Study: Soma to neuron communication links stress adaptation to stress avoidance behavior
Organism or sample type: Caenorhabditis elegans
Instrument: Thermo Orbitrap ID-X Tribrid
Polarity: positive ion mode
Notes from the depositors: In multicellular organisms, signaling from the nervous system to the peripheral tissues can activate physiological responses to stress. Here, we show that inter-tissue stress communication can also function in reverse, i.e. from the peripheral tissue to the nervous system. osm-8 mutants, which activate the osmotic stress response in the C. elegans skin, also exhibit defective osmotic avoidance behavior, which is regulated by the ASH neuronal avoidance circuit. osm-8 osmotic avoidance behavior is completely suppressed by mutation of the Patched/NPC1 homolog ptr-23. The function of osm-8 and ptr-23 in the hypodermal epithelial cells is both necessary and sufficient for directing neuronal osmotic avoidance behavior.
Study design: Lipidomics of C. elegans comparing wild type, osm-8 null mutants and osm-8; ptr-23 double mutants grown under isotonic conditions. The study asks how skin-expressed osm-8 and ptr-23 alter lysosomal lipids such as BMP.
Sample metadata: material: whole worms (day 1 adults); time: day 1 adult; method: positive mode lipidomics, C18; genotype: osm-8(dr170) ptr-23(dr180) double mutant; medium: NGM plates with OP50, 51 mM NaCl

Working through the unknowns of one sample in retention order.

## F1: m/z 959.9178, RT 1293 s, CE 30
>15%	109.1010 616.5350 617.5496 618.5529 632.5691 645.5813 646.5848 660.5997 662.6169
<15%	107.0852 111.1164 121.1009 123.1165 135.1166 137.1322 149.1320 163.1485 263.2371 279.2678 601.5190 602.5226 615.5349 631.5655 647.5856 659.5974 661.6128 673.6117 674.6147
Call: Fragments with one fitting formula: 149.1320 C11H17+, 137.1322 C10H17+, 135.1166 C10H15+, 123.1165 C9H15+, 121.1009 C9H13+, 111.1164 C8H15+, 109.1010 C8H13+, 107.0852 C8H11+. No confident formula. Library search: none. The spectrum may be mixed.

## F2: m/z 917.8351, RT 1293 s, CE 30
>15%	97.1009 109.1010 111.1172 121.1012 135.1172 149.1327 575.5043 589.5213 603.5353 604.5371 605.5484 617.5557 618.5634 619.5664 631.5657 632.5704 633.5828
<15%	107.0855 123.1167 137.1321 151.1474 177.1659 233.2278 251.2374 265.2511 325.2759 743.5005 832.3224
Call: The ion is C58H110NO6+. What was isolated is the M+1 isotope of that ion. The spectrum may be mixed.

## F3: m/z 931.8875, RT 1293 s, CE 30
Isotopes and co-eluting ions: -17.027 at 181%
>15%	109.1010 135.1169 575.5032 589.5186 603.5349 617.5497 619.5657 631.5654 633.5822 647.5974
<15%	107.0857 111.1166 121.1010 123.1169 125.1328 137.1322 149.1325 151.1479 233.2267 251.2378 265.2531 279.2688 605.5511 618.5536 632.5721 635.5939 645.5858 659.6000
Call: Fragments with one fitting formula: 151.1479 C11H19+, 149.1325 C11H17+, 137.1322 C10H17+, 135.1169 C10H15+, 123.1169 C9H15+, 121.1010 C9H13+, 111.1166 C8H15+, 109.1010 C8H13+, 107.0857 C8H11+. No confident formula. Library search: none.

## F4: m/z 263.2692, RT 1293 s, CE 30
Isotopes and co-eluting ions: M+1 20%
>15%	132.1380 [C7H18NO+]
<15%	53.3681 63.2584 66.2220 89.7750 146.1543 [C8H20NO+] 151.4395 155.7837 157.4204 197.4038 200.6344
Call: Ion formula probably C14H35N2O2+. A better scan would help confirm this.

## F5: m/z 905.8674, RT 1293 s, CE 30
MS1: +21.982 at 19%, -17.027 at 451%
>15%	95.0854 [C7H11+] 97.1011 [C7H13+] 109.1009 [C8H13+] 549.4856 [C35H65O4+] 563.5042 [C36H67O4+] 577.5174 [C37H69O4+] 591.5338 [C38H71O4+] 593.5491 [C38H73O4+] 605.5497 [C39H73O4+] 607.5657 [C39H75O4+] 619.5653 [C40H75O4+] 621.5808 [C40H77O4+] 633.5822 [C41H77O4+] 647.5950 [C42H79O4+]
<15%	111.1165 [C8H15+] 121.1013 [C9H13+] 123.1165 [C9H15+] 135.1169 [C10H15+] 137.1326 [C10H17+] 149.1327 [C11H17+] 151.1485 [C11H19+] 265.2534 267.2682 [C18H35O+] 592.5420 604.5330 606.5556 620.5746 661.6141
Call: Ion formula probably C57H113N2O5+. This ion alone may not settle the call.

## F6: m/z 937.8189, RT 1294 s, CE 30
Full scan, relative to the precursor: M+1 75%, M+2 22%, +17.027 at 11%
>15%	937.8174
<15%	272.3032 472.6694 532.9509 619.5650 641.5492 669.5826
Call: The ion is C59H110NaO6+. This ion alone may not settle the call.

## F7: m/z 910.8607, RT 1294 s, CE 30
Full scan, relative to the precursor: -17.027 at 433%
>15%	109.1012 [C8H13+] 357.1040 393.3384 [C28H43N+•] 621.5809 [C40H77O4+] 623.5908
Call: Ion formula probably C60H112NO4+. This ion alone may not settle the call.

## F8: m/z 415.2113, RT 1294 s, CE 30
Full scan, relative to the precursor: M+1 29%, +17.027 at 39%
>15%	88.1123 102.1278 119.0850 [C9H11+] 248.9714
<15%	97.8931 129.8532 203.0881
Call: Ion formula probably C24H31O6+. A better scan would help confirm this.
Ranked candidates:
  0.25 Schizandrin, COc1cc2c(c(OC)c1OC)-c1c(cc(OC)c(OC)c1OC)CC(C)(O)C(C)C2 as [M+H-H2O]+
  0.03 Dimethyldibenzylidene sorbitol, Cc1ccc(C2OC3COC(c4ccc(C)c(C)c4)OC3C(C(O)CO)O2)cc1C as [M+H]+
  0.72 not listed

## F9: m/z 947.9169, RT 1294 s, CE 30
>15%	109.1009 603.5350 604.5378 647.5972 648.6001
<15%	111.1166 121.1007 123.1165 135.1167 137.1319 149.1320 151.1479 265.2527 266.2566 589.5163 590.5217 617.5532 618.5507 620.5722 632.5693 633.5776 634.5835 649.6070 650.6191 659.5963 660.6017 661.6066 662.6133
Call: Fragments with one fitting formula: 149.1320 C11H17+, 137.1319 C10H17+, 135.1167 C10H15+, 123.1165 C9H15+, 121.1007 C9H13+, 111.1166 C8H15+, 109.1009 C8H13+. No confident formula. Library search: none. The spectrum may be mixed.

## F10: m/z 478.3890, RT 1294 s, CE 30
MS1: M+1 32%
>15%	88.1119 [C5H14N+]
Call: The ion is C29H52NO4+. A better scan would help confirm this.

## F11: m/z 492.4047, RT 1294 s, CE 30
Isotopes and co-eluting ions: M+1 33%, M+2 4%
>15%	102.1274 [C6H16N+]
Call: Ion formula probably C30H54NO4+.

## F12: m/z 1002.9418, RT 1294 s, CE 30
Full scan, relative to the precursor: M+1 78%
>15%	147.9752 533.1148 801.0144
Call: Ion formula probably C64H124NO6+. A better scan would help confirm this. Some main peaks are unassigned, so the spectrum may be mixed.

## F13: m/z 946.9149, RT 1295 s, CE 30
>15%	109.1010 [C8H13+] 589.5192 603.5343 617.5502 633.5803 [C41H77O4+] 647.5971 [C42H79O4+] 648.5996
<15%	111.1166 [C8H15+] 121.1008 [C9H13+] 123.1167 [C9H15+] 135.1167 [C10H15+] 137.1323 [C10H17+] 149.1321 [C11H17+] 151.1484 247.2420 [C18H31+] 265.2525 [C18H33O+] 604.5374 619.5658 [C40H75O4+] 631.5678 632.5700 634.5860 645.5793 649.6130 [C42H81O4+] 659.5967 661.6124 [C43H81O4+]
Call: Ion formula probably C61H120NO5+. This ion alone may not settle the call. The spectrum may be mixed.

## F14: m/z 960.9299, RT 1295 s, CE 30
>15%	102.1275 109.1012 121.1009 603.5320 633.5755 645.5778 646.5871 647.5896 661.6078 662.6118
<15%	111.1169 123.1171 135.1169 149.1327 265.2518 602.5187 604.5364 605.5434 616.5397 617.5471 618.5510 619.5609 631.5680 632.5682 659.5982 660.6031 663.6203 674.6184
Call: Fragments with one fitting formula: 149.1327 C11H17+, 135.1169 C10H15+, 121.1009 C9H13+, 111.1169 C8H15+, 109.1012 C8H13+, 102.1275 C6H16N+. No confident formula. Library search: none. The spectrum may be mixed.

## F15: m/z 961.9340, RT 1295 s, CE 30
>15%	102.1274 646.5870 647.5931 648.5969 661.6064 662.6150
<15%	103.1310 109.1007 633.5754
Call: Fragments with one fitting formula: 109.1007 C8H13+, 102.1274 C6H16N+. No confident formula. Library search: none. The spectrum may be mixed.

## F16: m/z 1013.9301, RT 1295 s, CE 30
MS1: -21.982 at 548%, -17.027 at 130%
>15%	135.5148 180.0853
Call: Ion formula probably C65H122NO6+. What was isolated is the M+1 isotope of that ion.

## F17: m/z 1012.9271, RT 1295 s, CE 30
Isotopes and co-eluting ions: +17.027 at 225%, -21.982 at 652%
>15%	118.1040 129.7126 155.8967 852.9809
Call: Ion formula probably C65H122NO6+. A better scan would help confirm this. Some main peaks are unassigned, so the spectrum may be mixed.

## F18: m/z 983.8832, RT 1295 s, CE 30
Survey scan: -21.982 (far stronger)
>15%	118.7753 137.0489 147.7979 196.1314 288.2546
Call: Ion formula probably C63H116NO6+. What was isolated is the M+1 isotope of that ion.

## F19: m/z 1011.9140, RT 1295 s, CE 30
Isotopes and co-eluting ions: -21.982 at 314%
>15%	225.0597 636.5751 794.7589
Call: Ion formula probably C65H120NO6+. What was isolated is the M+1 isotope of that ion.
